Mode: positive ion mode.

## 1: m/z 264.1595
160.1121 1 C11H14N+
162.0916 1 C10H12NO+
176.1068 1 C11H14NO+ (loss of C4H8O2)
190.0862 1 C11H12NO2+ (loss of C4H10O)
190.1225 3 C12H16NO+ (loss of C3H6O2)
200.1071 1 C13H14NO+ (loss of C2H8O2)
202.1220 1 C13H16NO+ (loss of C2H6O2)
204.1020 1 C12H14NO2+ (loss of C3H8O)
204.1383 1 C13H18NO+ (loss of C2H4O2)
214.1069 1
218.1178 2 C13H16NO2+ (loss of C2H6O)
218.1538 1 C14H20NO+ (loss of CH2O2)
220.1328 1 C13H18NO2+ (loss of C2H4O)
228.1028 1
228.1389 1 C15H18NO+ (loss of 2 H2O)
232.0965 1
232.1168 1
232.1378 1
246.1124 5
246.1492 3 C15H20NO2+ (loss of H2O)
247.1083 1
264.1594 100 C15H22NO3+ (precursor)
What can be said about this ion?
Ion formula C15H22NO3+; adduct and structure open. RT 0.7 min.

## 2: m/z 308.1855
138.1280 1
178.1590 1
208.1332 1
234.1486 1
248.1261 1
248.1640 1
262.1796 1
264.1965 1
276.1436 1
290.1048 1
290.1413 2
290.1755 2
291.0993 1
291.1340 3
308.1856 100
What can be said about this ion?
Tentative composition C17H26NO4+. RT 0.7 min.

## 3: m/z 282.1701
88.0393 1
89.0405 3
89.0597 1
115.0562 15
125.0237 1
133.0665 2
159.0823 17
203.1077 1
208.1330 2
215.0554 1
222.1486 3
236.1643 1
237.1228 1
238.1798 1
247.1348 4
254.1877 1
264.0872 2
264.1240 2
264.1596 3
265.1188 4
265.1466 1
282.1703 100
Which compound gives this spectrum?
Ion formula C15H24NO4+; adduct and structure open. A better scan would help confirm this. RT 0.7 min.

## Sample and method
Source given for the study: Ocean Environmental Samples
MS platform: Q Exactive
Run details: method: Q Exactive LC-MS
Title: 220420 PlumesBlooms EnvMetabOrbi
